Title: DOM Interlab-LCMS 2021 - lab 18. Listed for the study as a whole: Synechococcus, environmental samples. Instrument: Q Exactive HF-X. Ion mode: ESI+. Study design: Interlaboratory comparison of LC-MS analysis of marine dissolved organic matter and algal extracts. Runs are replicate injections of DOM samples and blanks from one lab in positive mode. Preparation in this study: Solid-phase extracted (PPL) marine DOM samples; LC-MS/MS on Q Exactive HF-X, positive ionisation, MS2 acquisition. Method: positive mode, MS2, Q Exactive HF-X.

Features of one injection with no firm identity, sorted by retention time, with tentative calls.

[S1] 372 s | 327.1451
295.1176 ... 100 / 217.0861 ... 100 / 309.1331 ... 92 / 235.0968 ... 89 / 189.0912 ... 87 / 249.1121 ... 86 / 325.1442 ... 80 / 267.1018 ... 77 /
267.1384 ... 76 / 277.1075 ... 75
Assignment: Ion C16H23O7+, likely [M+H]+ of C16H22O7; structure open.
Ranked candidates for C16H22O7 [M+H]+: trimethyl 7-hydroxyadamantane-1,3,5-tricarboxylate, COC(=O)C12CC3(O)CC(C(=O)OC)(C1)CC(C(=O)OC)(C3)C2 (0.08); Boletunone A, COCC1=CCC2(C)C(O)C3C(C)COC(=O)C3OC2(O)C1=O (0.04); other (0.88)
Peaks: 309.1331 C16H21O6+ loss of H2O; 295.1176 C15H19O6+ loss of CH4O; 277.1075 C15H17O5+ loss of CH6O2; 249.1121 C14H17O4+ loss of C2H6O3; 235.0968 C13H15O4+ loss of C3H8O3; 217.0861 C13H13O3+ loss of C3H10O4; 189.0912 C12H13O2+ loss of C4H10O5

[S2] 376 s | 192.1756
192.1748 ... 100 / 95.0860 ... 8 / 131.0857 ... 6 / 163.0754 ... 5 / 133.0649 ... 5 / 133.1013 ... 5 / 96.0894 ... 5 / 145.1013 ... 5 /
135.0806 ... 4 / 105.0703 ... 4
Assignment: Tentative composition C13H22N+.

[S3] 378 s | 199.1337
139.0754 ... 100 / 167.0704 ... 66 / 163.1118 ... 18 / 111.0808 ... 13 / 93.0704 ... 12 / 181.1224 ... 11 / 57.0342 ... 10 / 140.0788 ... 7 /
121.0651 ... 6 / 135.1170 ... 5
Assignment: Ion C11H19O3+, likely [M+H]+ of C11H18O3; structure open.
Peaks: 181.1224 C11H17O2+ loss of H2O; 163.1118 C11H15O+ loss of 2 H2O; 139.0754 C8H11O2+ loss of C3H8O; 135.1170 C10H15+ loss of CH2O2 + H2O; 121.0651 C8H9O+ loss of C3H10O2; 111.0808 C7H11O+ loss of C4H8O2; 93.0704 C7H9+ loss of C4H10O3; 57.0342 C3H5O+ loss of C8H14O2

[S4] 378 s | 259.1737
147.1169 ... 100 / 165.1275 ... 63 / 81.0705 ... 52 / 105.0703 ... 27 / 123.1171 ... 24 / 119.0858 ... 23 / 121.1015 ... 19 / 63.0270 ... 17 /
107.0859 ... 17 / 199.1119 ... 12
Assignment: Fragments with one fitting formula: 123.1171 C9H15+, 81.0705 C6H9+. Formula candidates: C14H27O2S+ 0.46.

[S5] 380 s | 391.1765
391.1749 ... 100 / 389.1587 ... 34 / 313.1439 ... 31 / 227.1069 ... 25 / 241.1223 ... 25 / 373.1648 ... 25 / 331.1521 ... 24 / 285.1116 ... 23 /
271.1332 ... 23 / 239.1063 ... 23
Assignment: Ion formula C21H27O7+; adduct and structure open. Possibly formed in the source.
Peaks: 391.1749 C21H27O7+ (precursor); 373.1648 C21H25O6+ loss of H2O; 313.1439 C19H21O4+ loss of C2H6O3; 285.1116 C17H17O4+ loss of C4H10O3; 271.1332 C17H19O3+ loss of C4H8O4; 241.1223 C16H17O2+ loss of C5H10O5; 239.1063 C16H15O2+ loss of C5H12O5; 227.1069 C15H15O2+ loss of C6H12O5

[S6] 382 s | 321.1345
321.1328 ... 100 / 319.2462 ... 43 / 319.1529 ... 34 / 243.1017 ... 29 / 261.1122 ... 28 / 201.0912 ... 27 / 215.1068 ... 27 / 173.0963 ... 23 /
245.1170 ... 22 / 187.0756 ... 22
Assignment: Ion C17H21O6+, likely [M+H]+ of C17H20O6; structure open.
Peaks: 321.1328 C17H21O6+ (precursor); 261.1122 C15H17O4+ loss of C2H4O2; 245.1170 C15H17O3+ loss of C2H4O3; 243.1017 C15H15O3+ loss of C2H6O3; 215.1068 C14H15O2+ loss of C3H6O4; 201.0912 C13H13O2+ loss of C4H8O4; 187.0756 C12H11O2+ loss of C5H10O4; 173.0963 C12H13O+ loss of C5H8O5

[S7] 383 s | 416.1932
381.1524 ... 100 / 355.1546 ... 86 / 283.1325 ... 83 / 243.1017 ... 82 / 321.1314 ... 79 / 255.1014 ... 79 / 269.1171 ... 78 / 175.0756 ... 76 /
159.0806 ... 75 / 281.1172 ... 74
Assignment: Tentative composition C19H30NO9+. Another ion of the same compound would help confirm this.
Peaks: 283.1325 C18H19O3+ loss of CH11NO6; 281.1172 C18H17O3+ loss of CH13NO6; 269.1171 C17H17O3+ loss of C2H13NO6; 255.1014 C16H15O3+ loss of C3H15NO6; 175.0756 C11H11O2+; 159.0806 C11H11O+

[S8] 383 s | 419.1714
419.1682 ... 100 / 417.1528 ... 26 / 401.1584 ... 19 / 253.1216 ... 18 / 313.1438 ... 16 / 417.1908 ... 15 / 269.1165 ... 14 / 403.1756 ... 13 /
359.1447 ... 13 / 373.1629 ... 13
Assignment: Ion C22H27O8+, likely [M+H]+ of C22H26O8; structure open.
Peaks: 419.1682 C22H27O8+ (precursor); 401.1584 C22H25O7+ loss of H2O; 313.1438 C19H21O4+ loss of C3H6O4; 269.1165 C17H17O3+ loss of C5H10O5; 253.1216 C17H17O2+ loss of C5H10O6

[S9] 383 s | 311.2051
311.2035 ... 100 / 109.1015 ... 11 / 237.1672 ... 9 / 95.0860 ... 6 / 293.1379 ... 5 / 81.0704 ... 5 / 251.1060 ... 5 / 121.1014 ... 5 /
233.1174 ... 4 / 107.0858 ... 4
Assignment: Fragments with one fitting formula: 109.1015 C8H13+, 107.0858 C8H11+, 95.0860 C7H11+, 81.0704 C6H9+. Formula candidates: C18H31O2S+ 0.21.

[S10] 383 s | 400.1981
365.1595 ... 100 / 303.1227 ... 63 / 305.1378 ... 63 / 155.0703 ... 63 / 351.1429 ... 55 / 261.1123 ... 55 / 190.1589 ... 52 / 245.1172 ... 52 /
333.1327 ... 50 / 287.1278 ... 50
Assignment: Tentative composition C19H30NO8+.
Peaks: 365.1595 C19H25O7+ loss of H2O + NH3; 351.1429 C18H23O7+ loss of CH7NO; 333.1327 C18H21O6+ loss of CH9NO2; 305.1378 C17H21O5+ loss of C2H9NO3; 303.1227 C17H19O5+ loss of C2H11NO3; 287.1278 C17H19O4+ loss of C2H11NO4; 190.1589 C13H20N+; 155.0703 C8H11O3+

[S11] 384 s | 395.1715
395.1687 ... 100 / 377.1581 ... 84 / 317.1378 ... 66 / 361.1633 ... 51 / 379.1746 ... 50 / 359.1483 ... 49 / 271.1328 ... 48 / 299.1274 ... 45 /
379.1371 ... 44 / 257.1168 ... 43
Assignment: Tentative composition C20H27O8+.
Peaks: 395.1687 C20H27O8+ (precursor); 359.1483 C20H23O6+ loss of 2 H2O; 317.1378 C18H21O5+ loss of C2H6O3; 299.1274 C18H19O4+ loss of C2H8O4; 271.1328 C17H19O3+ loss of C3H8O5; 257.1168 C16H17O3+ loss of C4H10O5

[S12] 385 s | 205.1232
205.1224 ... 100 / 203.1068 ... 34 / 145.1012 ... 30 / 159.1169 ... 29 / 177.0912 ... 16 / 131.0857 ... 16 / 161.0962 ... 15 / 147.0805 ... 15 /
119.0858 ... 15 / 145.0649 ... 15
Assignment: Ion formula C13H17O2+; adduct and structure open.
Peaks: 205.1224 C13H17O2+ (precursor); 177.0912 C11H13O2+ loss of C2H4; 161.0962 C11H13O+ loss of C2H4O; 159.1169 C12H15+ loss of CH2O2; 147.0805 C10H11O+ loss of C3H6O; 145.1012 C11H13+ loss of C2H4O2; 145.0649 C10H9O+ loss of C3H8O; 131.0857 C10H11+ loss of C3H6O2; 119.0858 C9H11+ loss of C4H6O2

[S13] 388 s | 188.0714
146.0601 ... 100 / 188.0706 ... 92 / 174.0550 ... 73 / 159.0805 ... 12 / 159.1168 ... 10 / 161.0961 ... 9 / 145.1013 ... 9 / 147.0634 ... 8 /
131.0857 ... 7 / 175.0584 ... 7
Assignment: Tentative composition C11H10NO2+. This spectrum alone may not be enough to confirm it.
Peaks: 188.0706 C11H10NO2+ (precursor); 174.0550 C10H8NO2+ loss of CH2; 146.0601 C9H8NO+ loss of C2H2O

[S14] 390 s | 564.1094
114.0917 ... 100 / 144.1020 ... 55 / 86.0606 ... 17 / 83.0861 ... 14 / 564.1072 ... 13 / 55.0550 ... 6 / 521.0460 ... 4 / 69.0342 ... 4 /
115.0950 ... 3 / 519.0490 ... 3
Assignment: Fragments with one fitting formula: 86.0606 C4H8NO+, 83.0861 C6H11+, 55.0550 C4H7+.

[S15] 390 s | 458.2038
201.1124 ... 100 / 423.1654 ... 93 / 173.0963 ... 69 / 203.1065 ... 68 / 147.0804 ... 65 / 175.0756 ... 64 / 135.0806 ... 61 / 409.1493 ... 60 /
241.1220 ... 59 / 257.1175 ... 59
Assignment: Tentative composition C21H32NO10+.
Peaks: 423.1654 C21H27O9+ loss of H2O + NH3; 409.1493 C20H25O9+ loss of CH7NO; 241.1220 C16H17O2+; 203.1065 C13H15O2+; 201.1124 C10H17O4+; 175.0756 C11H11O2+; 173.0963 C12H13O+; 147.0804 C10H11O+; 135.0806 C9H11O+

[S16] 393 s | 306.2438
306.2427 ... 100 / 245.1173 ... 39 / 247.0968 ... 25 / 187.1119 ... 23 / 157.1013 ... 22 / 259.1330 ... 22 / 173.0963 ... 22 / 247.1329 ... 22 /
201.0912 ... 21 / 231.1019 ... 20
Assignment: Tentative composition C19H32NO2+. Some main peaks are unassigned, so the spectrum may be mixed.

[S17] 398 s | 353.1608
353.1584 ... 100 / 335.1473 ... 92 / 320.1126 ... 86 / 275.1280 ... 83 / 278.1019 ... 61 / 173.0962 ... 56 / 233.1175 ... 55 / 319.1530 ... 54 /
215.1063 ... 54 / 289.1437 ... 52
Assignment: Ion C18H25O7+, likely [M+H]+ of C18H24O7; structure open.
Peaks: 353.1584 C18H25O7+ (precursor); 289.1437 C17H21O4+ loss of CH2O2 + H2O; 275.1280 C16H19O4+ loss of C2H6O3; 233.1175 C14H17O3+ loss of C4H8O4; 215.1063 C14H15O2+ loss of C4H10O5; 173.0962 C12H13O+ loss of C6H12O6

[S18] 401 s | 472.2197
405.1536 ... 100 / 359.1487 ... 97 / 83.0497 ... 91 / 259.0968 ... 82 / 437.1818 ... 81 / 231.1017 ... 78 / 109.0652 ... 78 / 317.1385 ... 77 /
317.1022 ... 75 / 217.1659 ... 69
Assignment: Tentative composition C22H34NO10+.
Peaks: 437.1818 C22H29O9+ loss of H2O + NH3; 405.1536 C21H25O8+ loss of CH9NO2; 359.1487 C20H23O6+ loss of C2H11NO4; 259.0968 C15H15O4+; 231.1017 C14H15O3+; 109.0652 C7H9O+; 83.0497 C5H7O+

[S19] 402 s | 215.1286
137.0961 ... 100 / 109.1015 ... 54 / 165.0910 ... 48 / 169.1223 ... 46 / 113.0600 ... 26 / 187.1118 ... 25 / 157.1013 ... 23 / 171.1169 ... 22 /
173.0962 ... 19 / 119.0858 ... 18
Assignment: Ion C11H19O4+, likely [M+H]+ of C11H18O4; structure open. A better scan would help confirm this.
Peaks: 169.1223 C10H17O2+ loss of CH2O2; 165.0910 C10H13O2+ loss of CH6O2; 137.0961 C9H13O+ loss of C2H6O3; 119.0858 C9H11+ loss of C2H8O4; 113.0600 C6H9O2+ loss of C5H10O2; 109.1015 C8H13+ loss of C3H6O4

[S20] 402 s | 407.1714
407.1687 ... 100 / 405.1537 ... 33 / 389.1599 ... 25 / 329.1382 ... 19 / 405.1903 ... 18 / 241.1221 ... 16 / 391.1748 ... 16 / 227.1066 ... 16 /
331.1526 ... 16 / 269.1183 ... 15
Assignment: Ion C21H27O8+, likely [M+H]+ of C21H26O8; structure open.
Ranked candidates for C21H26O8 [M+H]+: Ailantinol A, COC(=O)C(C)C1CC(=O)OC2CC3C(C)=CC(=O)C(O)C3(C)C3C(=O)OCC213 (0.21); COC(=O)CC1C(C)C(=O)OC2CC3C(C)=CC(=O)C(O)C3(C)C3C(=O)OCC213 (0.03); other (0.76)
Peaks: 407.1687 C21H27O8+ (precursor); 389.1599 C21H25O7+ loss of H2O; 329.1382 C19H21O5+ loss of C2H6O3; 269.1183 C17H17O3+ loss of C4H10O5; 241.1221 C16H17O2+ loss of C5H10O6; 227.1066 C15H15O2+ loss of C6H12O6

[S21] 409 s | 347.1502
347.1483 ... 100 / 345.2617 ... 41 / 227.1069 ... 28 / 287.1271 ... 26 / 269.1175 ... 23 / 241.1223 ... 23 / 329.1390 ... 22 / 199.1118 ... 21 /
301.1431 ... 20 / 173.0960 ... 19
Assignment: Ion C19H23O6+, likely [M+H]+ of C19H22O6; structure open.
Peaks: 347.1483 C19H23O6+ (precursor); 329.1390 C19H21O5+ loss of H2O; 301.1431 C18H21O4+ loss of CH2O2; 287.1271 C17H19O4+ loss of C2H4O2; 269.1175 C17H17O3+ loss of C2H6O3; 241.1223 C16H17O2+ loss of C3H6O4; 227.1069 C15H15O2+ loss of C4H8O4; 199.1118 C14H15O+ loss of C5H8O5; 173.0960 C12H13O+ loss of C7H10O5

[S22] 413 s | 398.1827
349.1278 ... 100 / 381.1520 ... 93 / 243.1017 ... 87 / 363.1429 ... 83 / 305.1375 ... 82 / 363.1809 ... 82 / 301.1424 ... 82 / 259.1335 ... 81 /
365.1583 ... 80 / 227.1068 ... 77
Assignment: Tentative composition C19H28NO8+.
Ranked candidates for C19H24O8 [M+NH4]+: 8-Oxodiacetoxyscirpenol, CC(=O)OCC12CC(=O)C(C)=CC1OC1C(O)C(OC(C)=O)C2(C)C12CO2 (0.06); 3,15-Diacetyldeoxynivalenol, CC(=O)OCC12C(C=C(C)C(=O)C1O)OC1C(OC(C)=O)CC2(C)C12CO2 (0.04); CC(=O)OCC12CCC3(C)OC3C1OC1C(=O)C(OC(C)=O)C2(C)C12CO2 (0.04); CC(=O)OCC12C(C=C(C)C(=O)C1OC(C)=O)OC1C(O)CC2(C)C12CO2 (0.04); other (0.82)
Peaks: 363.1429 C19H23O7+ loss of H2O + NH3; 349.1278 C18H21O7+ loss of CH7NO; 305.1375 C17H21O5+ loss of C2H7NO3; 301.1424 C18H21O4+ loss of CH7NO4; 259.1335 C16H19O3+ loss of C3H9NO5

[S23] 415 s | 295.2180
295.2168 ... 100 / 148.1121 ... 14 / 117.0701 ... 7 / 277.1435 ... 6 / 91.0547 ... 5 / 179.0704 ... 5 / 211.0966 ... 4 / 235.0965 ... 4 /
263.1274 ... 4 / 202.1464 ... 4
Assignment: Ion formula C20H27N2+; adduct and structure open.

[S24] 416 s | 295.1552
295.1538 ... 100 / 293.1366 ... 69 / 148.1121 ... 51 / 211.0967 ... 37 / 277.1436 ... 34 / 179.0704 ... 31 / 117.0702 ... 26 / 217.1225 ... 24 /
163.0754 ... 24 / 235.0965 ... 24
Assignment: Ion C16H23O5+, likely [M+H]+ of C16H22O5; structure open.
Peaks: 295.1538 C16H23O5+ (precursor); 277.1436 C16H21O4+ loss of H2O; 235.0965 C13H15O4+ loss of C3H8O; 217.1225 C14H17O2+ loss of C2H6O3; 211.0967 C11H15O4+ loss of C5H8O; 179.0704 C10H11O3+ loss of C6H12O2; 163.0754 C10H11O2+ loss of C6H12O3; 117.0702 C9H9+ loss of C7H14O5

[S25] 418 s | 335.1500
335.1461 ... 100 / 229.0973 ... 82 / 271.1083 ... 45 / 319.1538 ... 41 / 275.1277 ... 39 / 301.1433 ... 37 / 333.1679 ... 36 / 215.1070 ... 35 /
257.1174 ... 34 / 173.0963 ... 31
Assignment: Neutral losses: C2H4O2 to 275.1277, C6H10O5 to 173.0963.

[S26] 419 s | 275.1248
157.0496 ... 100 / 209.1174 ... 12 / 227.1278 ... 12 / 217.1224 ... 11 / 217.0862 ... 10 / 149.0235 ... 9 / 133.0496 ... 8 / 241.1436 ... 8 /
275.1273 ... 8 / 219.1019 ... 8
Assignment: No confident match or formula.

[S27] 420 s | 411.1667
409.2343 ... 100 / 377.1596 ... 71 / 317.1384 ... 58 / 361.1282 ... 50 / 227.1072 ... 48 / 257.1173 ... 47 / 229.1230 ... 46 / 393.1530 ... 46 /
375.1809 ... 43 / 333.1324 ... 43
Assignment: Tentative composition C20H27O9+.
Peaks: 393.1530 C20H25O8+ loss of H2O; 361.1282 C19H21O7+ loss of CH6O2; 333.1324 C18H21O6+ loss of C2H6O3; 317.1384 C18H21O5+ loss of C2H6O4; 257.1173 C16H17O3+ loss of C4H10O6; 229.1230 C15H17O2+ loss of C5H10O7; 227.1072 C15H15O2+ loss of C5H12O7

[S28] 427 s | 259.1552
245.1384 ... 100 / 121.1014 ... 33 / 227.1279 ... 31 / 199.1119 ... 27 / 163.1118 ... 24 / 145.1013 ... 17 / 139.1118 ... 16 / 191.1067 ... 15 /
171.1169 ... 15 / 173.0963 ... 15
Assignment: Ion C13H23O5+, likely [M+H]+ of C13H22O5; structure open.
Peaks: 245.1384 C12H21O5+ loss of CH2; 227.1279 C12H19O4+ loss of CH4O; 191.1067 C12H15O2+ loss of CH8O3; 173.0963 C12H13O+ loss of CH10O4; 163.1118 C11H15O+ loss of C2H8O4; 145.1013 C11H13+ loss of C2H10O5; 139.1118 C9H15O+ loss of C4H8O4

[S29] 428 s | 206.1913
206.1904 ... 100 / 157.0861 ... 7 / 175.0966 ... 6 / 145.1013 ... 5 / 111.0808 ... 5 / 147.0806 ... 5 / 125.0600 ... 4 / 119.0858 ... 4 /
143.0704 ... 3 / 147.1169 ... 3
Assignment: Tentative composition C14H24N+.

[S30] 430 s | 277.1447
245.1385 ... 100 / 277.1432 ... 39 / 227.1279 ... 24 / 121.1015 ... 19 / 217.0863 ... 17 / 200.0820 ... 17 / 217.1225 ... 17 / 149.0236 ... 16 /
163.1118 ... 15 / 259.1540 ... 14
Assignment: Ion formula C16H21O4+; adduct and structure open.
Peaks: 277.1432 C16H21O4+ (precursor); 227.1279 C12H19O4+ loss of C4H2; 217.1225 C14H17O2+ loss of C2H4O2; 217.0863 C13H13O3+ loss of C3H8O; 163.1118 C11H15O+ loss of C5H6O3; 149.0236 C8H5O3+ loss of C8H16O

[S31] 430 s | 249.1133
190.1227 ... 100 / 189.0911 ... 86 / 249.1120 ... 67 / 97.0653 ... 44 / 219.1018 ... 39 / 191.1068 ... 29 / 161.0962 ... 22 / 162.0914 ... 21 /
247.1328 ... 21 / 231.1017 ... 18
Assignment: Ion C14H17O4+, likely [M+H]+ of C14H16O4; structure open.
Peaks: 249.1120 C14H17O4+ (precursor); 231.1017 C14H15O3+ loss of H2O; 219.1018 C13H15O3+ loss of CH2O; 191.1068 C12H15O2+ loss of C2H2O2; 189.0911 C12H13O2+ loss of C2H4O2; 161.0962 C11H13O+ loss of C3H4O3; 97.0653 C6H9O+ loss of C8H8O3

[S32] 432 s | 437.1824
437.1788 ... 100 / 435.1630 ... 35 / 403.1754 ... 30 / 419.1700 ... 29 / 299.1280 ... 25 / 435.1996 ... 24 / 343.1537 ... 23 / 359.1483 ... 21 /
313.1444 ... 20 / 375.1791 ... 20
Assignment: Tentative composition C22H29O9+.
Ranked candidates for C22H28O9 [M+H]+: holocanthone, CC(=O)OC1C(=O)OC2CC3C(C)=CC(=O)C(O)C3(C)C3C4(O)OCC23C1C(C)C4O (0.20); other (0.80)
Peaks: 437.1788 C22H29O9+ (precursor); 419.1700 C22H27O8+ loss of H2O; 375.1791 C21H27O6+ loss of CH2O3; 359.1483 C20H23O6+ loss of C2H6O3; 343.1537 C20H23O5+ loss of C2H6O4; 313.1444 C19H21O4+ loss of C3H8O5; 299.1280 C18H19O4+ loss of C4H10O5

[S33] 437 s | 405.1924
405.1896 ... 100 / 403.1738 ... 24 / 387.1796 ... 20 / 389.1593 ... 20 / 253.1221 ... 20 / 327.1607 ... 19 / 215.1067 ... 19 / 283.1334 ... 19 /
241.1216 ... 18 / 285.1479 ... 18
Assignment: Ion formula C22H29O7+; adduct and structure open.
Peaks: 405.1896 C22H29O7+ (precursor); 389.1593 C21H25O7+ loss of CH4; 387.1796 C22H27O6+ loss of H2O; 327.1607 C20H23O4+ loss of C2H6O3; 285.1479 C18H21O3+ loss of C4H8O4; 283.1334 C18H19O3+ loss of C4H10O4; 253.1221 C17H17O2+ loss of C5H12O5; 241.1216 C16H17O2+ loss of C6H12O5; 215.1067 C14H15O2+ loss of C8H14O5

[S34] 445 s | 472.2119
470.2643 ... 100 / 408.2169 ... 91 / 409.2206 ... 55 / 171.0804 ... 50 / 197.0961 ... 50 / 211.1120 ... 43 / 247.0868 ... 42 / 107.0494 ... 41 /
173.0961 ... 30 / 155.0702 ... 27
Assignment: No confident match or formula.
